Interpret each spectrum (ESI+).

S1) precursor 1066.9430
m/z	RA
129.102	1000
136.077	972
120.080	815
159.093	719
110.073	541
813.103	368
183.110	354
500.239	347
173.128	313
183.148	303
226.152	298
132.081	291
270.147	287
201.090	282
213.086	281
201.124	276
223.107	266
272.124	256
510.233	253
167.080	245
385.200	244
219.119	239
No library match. No formula scored well. Fragments with one fitting formula: 132.081 C9H10N+, 120.080 C8H10N+. Often a marker: 120.080 (phenylalanine immonium); isomers are possible. tR 6.7 min.

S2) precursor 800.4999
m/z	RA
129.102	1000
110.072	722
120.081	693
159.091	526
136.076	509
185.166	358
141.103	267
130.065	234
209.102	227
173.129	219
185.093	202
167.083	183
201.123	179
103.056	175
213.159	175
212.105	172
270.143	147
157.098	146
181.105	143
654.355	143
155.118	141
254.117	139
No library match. No formula scored well. Fragments with one fitting formula: 141.103 C7H13N2O+, 136.076 C8H10NO+, 130.065 C9H8N+, 120.081 C8H10N+. Often a marker: 136.076 (tyrosine immonium), 130.065 (indole methylene), 120.081 (phenylalanine immonium); isomers are possible. tR 6.7 min.

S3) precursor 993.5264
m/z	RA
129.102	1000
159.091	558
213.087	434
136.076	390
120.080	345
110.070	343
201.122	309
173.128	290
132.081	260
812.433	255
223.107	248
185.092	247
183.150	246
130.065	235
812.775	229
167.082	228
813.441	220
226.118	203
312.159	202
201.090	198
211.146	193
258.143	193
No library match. No formula scored well. Fragments with one fitting formula: 136.076 C8H10NO+, 132.081 C9H10N+, 130.065 C9H8N+, 120.080 C8H10N+. Often a marker: 136.076 (tyrosine immonium), 130.065 (indole methylene), 120.080 (phenylalanine immonium); isomers are possible. tR 6.7 min.

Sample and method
Sample origin: Homo sapiens
Mass spectrometer: maXis
Sample: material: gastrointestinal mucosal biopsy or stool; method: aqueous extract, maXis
Data set: Human dataset
